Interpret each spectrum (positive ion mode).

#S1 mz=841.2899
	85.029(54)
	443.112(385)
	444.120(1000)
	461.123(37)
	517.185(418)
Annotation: Neutral losses: C12H20O10 to 517.185. By mass alone: 85.029 C4H5O2+. It comes off at 6.9 min.

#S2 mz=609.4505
	67.055(42) C5H7+
	81.070(55) C6H9+
	83.085(23) C6H11+
	95.086(67) C7H11+
	107.086(45) C8H11+
	109.101(60) C8H13+
	121.101(35) C9H13+
	159.117(36) C12H15+
	171.117(53) C13H15+
	173.133(30) C13H17+
	187.147(37)
	197.133(42) C15H17+
	211.148(35) C16H19+
	213.165(38) C16H21+
	227.179(30) C17H23+
	237.163(31) C18H21+
	239.179(39) C18H23+
	241.196(40) C18H25+
	351.270(35)
	365.283(32)
	431.294(31)
	499.394(34) C36H51O+
	515.381(36)
	517.404(221) C36H53O2+
	535.415(92) C36H55O3+
	591.444(191)
	609.451(1000) precursor
Annotation: Ion formula probably C39H61O5+. Estimated probability 0.79. It comes off at 6.9 min.

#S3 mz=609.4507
	57.057(22)
	69.070(39) C5H9+
	81.070(37) C6H9+
	83.086(41) C6H11+
	93.070(50) C7H9+
	95.086(58) C7H11+
	105.070(31) C8H9+
	107.086(37) C8H11+
	109.102(34) C8H13+
	119.085(43) C9H11+
	133.101(34) C10H13+
	145.101(49) C11H13+
	173.132(33)
	183.116(56) C14H15+
	197.131(36)
	199.149(56) C15H19+
	517.402(236)
	535.417(139) C36H55O3+
	573.433(42)
	591.441(181) C39H59O4+
	609.450(1000) precursor
Annotation: Ion formula probably C39H61O5+. Estimated probability 0.79. It comes off at 6.9 min.

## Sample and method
Species: Tradescantia
Instrument: Orbitrap Fusion
Run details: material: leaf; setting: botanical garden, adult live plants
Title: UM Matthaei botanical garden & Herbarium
Tags: Plant peptides
Repository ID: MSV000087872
